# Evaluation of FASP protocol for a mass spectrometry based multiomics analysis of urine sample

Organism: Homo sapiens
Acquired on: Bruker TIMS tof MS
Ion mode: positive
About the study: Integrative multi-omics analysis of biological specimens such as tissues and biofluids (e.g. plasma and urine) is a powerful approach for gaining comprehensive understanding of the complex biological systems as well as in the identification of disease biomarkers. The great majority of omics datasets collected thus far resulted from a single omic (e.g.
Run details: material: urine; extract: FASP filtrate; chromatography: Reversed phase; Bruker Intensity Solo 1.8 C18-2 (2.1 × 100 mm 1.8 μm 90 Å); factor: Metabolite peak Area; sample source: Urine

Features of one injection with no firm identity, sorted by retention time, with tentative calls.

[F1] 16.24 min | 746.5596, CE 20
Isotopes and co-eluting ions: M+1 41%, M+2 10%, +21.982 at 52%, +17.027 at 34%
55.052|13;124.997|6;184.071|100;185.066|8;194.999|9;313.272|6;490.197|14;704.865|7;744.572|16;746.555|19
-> Ion C41H81NO8P+, likely [M+H]+ of C41H80NO8P; structure open. Class: Glycerophospholipids.
Fragment ions: 184.071 = C5H15NO4P+; 313.272 = C19H37O3+

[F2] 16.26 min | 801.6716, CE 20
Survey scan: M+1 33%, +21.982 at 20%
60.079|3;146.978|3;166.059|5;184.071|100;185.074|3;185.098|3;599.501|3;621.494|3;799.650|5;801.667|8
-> Tentatively the lipid SM 41:2;O2 (C46H91N2O6P, [M+H]+). What was isolated is the M+2 isotope of that ion.

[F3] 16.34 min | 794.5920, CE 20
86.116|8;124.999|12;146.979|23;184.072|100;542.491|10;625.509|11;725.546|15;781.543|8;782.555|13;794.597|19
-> Tentatively the lipid PC O-38:5 (C46H84NO7P, [M+H]+). A better scan would help confirm this. The spectrum may be mixed.
Fragment ions: 124.999 = C2H6O4P+; 184.072 = C5H15NO4P+; 542.491 = C36H64NO2+; 725.546 = C42H78O7P+ (C4H7N lost); 794.597 = precursor

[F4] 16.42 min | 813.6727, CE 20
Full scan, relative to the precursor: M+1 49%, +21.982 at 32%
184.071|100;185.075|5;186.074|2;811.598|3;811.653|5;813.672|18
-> Probably SM 42:2;O2, C47H93N2O6P, as [M+H]+. A better scan would help confirm this.
Fragment ions: 184.071 = C5H15NO4P+; 813.672 = precursor

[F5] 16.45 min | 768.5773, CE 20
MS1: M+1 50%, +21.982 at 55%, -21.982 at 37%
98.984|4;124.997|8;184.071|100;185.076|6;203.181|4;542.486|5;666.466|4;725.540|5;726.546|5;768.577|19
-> The ion is C44H83NO7P+. Class: Glycerophospholipids. A better scan would help confirm this.
Fragment ions: 98.984 = H4O4P+; 184.071 = C5H15NO4P+; 725.540 = C42H78O7P+ (C2H5N lost); 726.546 = C41H77NO7P+ (C3H6 lost); 768.577 = precursor

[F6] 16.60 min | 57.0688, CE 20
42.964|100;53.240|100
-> Ion formula probably C4H9+. Possibly formed in the source. Much of the strong signal is not assigned to this ion.

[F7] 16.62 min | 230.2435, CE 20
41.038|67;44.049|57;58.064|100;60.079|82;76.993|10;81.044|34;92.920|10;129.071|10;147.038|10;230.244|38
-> No formula scored well. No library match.

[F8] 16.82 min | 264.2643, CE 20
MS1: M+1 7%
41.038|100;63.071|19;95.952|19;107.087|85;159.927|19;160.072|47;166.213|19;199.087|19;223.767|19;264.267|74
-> Small ions: 41.038 C3H5+. No formula scored well. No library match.

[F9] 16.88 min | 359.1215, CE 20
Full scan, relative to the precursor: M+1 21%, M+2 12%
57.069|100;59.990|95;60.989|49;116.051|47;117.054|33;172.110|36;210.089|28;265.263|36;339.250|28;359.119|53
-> Small ions: 57.069 C4H9+. No formula scored well. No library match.

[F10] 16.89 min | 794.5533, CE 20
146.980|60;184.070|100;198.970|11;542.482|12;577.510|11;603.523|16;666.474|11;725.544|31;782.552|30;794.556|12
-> No formula scored well. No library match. The spectrum may be mixed.

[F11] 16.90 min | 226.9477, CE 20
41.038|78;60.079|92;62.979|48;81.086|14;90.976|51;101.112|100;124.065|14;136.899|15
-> No formula scored well. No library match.

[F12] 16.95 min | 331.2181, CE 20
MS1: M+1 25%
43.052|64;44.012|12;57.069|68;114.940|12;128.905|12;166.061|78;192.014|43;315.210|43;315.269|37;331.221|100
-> Small ions: 57.069 C4H9+, 43.052 C3H7+. No formula scored well. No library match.

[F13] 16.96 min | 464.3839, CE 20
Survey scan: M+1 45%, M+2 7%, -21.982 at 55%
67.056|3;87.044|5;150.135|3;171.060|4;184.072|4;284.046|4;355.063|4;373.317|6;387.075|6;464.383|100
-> Small ions: 87.044 C4H7O2+, 67.056 C5H7+. No formula scored well. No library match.

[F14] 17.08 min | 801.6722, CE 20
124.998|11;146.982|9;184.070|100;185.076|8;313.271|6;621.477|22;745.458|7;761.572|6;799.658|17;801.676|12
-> Tentatively the lipid SM 41:2;O2 (C46H91N2O6P, [M+H]+). What was isolated is the M+2 isotope of that ion. The spectrum may be mixed.

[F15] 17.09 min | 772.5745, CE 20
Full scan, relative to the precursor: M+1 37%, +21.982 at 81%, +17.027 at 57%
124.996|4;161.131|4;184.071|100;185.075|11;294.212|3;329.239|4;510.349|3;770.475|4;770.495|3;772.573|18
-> Ion C43H83NO8P+, likely [M+H]+ of C43H82NO8P; structure open. Class: Glycerophospholipids.
Fragment ions: 184.071 = C5H15NO4P+; 772.573 = precursor

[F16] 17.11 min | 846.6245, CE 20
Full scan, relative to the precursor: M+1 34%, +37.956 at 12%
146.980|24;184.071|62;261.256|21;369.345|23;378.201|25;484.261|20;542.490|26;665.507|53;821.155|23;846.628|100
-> Ion formula probably C50H89NO7P+. A better scan would help confirm this.

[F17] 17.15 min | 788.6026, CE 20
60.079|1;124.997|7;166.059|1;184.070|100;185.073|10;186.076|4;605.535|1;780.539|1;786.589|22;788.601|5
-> The ion is C44H87NO8P+. Class: Glycerophospholipids. A better scan would help confirm this. The spectrum may be mixed.
Fragment ions: 124.997 = C2H6O4P+

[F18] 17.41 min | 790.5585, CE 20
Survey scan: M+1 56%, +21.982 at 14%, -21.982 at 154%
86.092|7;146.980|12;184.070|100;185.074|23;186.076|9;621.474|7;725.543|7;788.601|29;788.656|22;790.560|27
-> Ion formula probably C42H81NO10P+. A better scan would help confirm this.
Fragment ions: 184.070 = C5H15NO4P+; 621.474 = C37H65O7+ (C5H16NO3P lost); 790.560 = precursor

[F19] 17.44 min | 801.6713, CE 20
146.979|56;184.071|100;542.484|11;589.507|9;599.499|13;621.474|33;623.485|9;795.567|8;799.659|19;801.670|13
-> Tentatively the lipid SM 41:2;O2 (C46H91N2O6P, [M+H]+). What was isolated is the M+2 isotope of that ion. The spectrum may be mixed.

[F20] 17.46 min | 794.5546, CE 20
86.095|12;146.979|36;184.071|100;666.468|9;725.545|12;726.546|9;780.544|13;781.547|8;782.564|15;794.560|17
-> Ion formula probably C43H82NNaO8P+. Another ion of the same compound would help confirm this. The spectrum may be mixed.
Fragment ions: 86.095 = C5H12N+; 780.544 = C42H80NNaO8P+ (CH2 lost); 794.560 = precursor

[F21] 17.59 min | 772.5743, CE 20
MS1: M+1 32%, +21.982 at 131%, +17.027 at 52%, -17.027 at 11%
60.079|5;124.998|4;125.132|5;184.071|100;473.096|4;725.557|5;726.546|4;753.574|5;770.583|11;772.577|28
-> Ion C43H83NO8P+, likely [M+H]+ of C43H82NO8P; structure open. Class: Glycerophospholipids.
Fragment ions: 60.079 = C3H10N+; 124.998 = C2H6O4P+; 125.132 = C9H17+; 184.071 = C5H15NO4P+; 726.546 = C41H77NO7P+ (C2H6O lost); 772.577 = precursor

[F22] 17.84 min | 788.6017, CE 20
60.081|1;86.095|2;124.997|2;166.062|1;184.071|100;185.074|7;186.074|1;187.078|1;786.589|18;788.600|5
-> Ion C44H87NO8P+, likely [M+H]+ of C44H86NO8P; structure open. Class: Glycerophospholipids. A better scan would help confirm this. The spectrum may be mixed.
Fragment ions: 184.071 = C5H15NO4P+

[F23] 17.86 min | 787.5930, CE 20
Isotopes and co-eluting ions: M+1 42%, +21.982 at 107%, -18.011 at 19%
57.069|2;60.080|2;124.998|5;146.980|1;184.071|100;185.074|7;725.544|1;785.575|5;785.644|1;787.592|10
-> Ion formula probably C44H85NO8P+. What was isolated is the M+1 isotope of that ion.

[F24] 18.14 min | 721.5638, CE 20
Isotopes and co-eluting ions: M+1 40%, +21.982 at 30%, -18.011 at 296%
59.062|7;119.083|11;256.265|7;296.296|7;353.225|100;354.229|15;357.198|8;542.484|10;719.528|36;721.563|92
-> Small ions: 59.062 C2H7N2+. No formula scored well. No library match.

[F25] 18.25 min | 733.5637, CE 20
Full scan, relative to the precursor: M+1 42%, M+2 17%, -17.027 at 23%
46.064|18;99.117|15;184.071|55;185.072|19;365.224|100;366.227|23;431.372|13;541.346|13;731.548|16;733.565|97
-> Small ions: 99.117 C7H15+, 46.064 C2H8N+. No formula scored well. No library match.

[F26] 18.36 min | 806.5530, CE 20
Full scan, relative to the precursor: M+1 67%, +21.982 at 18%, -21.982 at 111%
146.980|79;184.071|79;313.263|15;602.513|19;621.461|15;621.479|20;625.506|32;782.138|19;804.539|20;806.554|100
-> Ion formula probably C44H80NNaO8P+. What was isolated is the M+2 isotope of that ion.

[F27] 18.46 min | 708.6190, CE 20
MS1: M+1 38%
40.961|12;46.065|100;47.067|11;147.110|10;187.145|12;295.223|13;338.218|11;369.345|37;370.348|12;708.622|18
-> Small ions: 147.110 C6H15N2O2+, 46.065 C2H8N+. No formula scored well. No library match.

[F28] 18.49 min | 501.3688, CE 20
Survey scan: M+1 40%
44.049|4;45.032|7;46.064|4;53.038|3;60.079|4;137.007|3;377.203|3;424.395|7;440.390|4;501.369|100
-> Ion formula probably C26H54NaO7+. Another ion of the same compound would help confirm this.

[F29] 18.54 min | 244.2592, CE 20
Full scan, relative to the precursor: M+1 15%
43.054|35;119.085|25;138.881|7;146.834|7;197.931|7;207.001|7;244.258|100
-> Small ions: 43.054 C3H7+. Formula candidates: C15H34NO+ (score 0.14, explains 51%). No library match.

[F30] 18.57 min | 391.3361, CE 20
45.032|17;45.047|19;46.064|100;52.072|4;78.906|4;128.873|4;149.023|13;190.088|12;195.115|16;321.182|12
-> Small ions: 46.064 C2H8N+, 45.032 C2H5O+. No formula scored well. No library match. The spectrum may be mixed.
